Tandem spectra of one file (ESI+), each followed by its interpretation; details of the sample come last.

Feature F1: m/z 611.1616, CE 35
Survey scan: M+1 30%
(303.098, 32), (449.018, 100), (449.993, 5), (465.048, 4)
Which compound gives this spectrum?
Tentative composition C27H31O16+. This scan alone may not settle the call. Confidence 0.89. tR 31.7 min.
Assigned peaks: 449.018: C15H13O16+

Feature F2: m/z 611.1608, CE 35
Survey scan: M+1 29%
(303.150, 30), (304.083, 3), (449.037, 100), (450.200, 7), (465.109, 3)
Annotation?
Tentative composition C27H31O16+. This scan alone may not settle the call. Confidence 0.89. tR 31.8 min.
Assigned peaks: 449.037: C19H13O13+

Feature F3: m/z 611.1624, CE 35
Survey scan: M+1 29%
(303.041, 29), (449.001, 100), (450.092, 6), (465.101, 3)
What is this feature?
Tentative composition C27H31O16+. This scan alone may not settle the call. Much of the strong signal is not assigned to this ion. tR 31.8 min.

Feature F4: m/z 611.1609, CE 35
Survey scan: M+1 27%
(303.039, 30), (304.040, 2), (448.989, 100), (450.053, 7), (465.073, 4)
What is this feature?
Tentative composition C27H31O16+. This scan alone may not settle the call. Much of the strong signal is not assigned to this ion. tR 31.8 min.

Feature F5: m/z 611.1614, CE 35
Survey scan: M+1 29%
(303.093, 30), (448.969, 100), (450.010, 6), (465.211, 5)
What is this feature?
Tentative composition C27H31O16+. Much of the strong signal is not assigned to this ion. tR 31.8 min.

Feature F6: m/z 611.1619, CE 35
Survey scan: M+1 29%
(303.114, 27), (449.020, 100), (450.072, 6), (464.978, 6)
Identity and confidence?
Tentative composition C27H31O16+. This scan alone may not settle the call. Confidence 0.89. tR 31.8 min.
Assigned peaks: 449.020: C15H13O16+; 303.114: C24H15+

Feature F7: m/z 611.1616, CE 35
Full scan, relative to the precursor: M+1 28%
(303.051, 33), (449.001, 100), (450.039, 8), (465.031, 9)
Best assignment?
Tentative composition C27H31O16+. This scan alone may not settle the call. Much of the strong signal is not assigned to this ion. tR 31.8 min.

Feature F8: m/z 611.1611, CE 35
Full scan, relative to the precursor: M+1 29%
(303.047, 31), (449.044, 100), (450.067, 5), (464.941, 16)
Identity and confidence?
Tentative composition C27H31O16+. This scan alone may not settle the call. Much of the strong signal is not assigned to this ion. tR 31.8 min.

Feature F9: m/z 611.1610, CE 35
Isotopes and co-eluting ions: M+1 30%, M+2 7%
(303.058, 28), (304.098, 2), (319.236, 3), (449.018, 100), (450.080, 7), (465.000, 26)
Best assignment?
Tentative composition C27H31O16+. This scan alone may not settle the call. Confidence 0.89. tR 31.8 min.
Assigned peaks: 449.018: C15H13O16+; 303.058: C8H15O12+

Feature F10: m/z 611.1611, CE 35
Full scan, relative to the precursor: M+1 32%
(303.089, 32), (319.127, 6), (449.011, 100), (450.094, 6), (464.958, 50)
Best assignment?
Tentative composition C27H31O16+. This scan alone may not settle the call. Much of the strong signal is not assigned to this ion. tR 31.9 min.

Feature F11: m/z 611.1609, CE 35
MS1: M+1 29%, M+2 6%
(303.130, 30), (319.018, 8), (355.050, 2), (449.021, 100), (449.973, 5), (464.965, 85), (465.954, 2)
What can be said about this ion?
Tentative composition C27H31O16+. This scan alone may not settle the call. tR 31.9 min.

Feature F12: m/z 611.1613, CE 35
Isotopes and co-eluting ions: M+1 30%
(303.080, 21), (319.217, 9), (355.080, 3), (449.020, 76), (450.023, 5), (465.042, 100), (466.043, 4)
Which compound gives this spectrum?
Tentative composition C27H31O16+. This scan alone may not settle the call. Much of the strong signal is not assigned to this ion. tR 31.9 min.

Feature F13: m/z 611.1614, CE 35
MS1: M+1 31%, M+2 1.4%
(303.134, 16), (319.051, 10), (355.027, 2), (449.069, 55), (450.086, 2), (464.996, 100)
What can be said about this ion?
Tentative composition C27H31O16+. This scan alone may not settle the call. Much of the strong signal is not assigned to this ion. tR 31.9 min.

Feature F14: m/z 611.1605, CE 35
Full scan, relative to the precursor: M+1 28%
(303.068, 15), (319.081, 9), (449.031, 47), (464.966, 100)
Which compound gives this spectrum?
Tentative composition C27H31O16+. This scan alone may not settle the call. Much of the strong signal is not assigned to this ion. tR 31.9 min.

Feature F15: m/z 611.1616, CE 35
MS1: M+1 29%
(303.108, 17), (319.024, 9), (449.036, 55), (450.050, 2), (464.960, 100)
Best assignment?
Tentative composition C27H31O16+. Much of the strong signal is not assigned to this ion. tR 31.9 min.

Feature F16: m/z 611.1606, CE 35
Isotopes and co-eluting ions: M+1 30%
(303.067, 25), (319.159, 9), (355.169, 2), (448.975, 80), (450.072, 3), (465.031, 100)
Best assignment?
Tentative composition C27H31O16+. This scan alone may not settle the call. Confidence 0.77. tR 31.9 min.
Assigned peaks: 465.031: C19H13O14+; 303.067: C19H11O4+

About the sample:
Listed for the study as a whole: Lotus japonicus, blank sample
Mass spectrometer: LTQ-FT (Thermo Fisher Scientific)
This injection: ecotype: MG-20; organism: Lotus japonicus; tissue: flower
Title: Lotus japonicus flower metabolite analysis
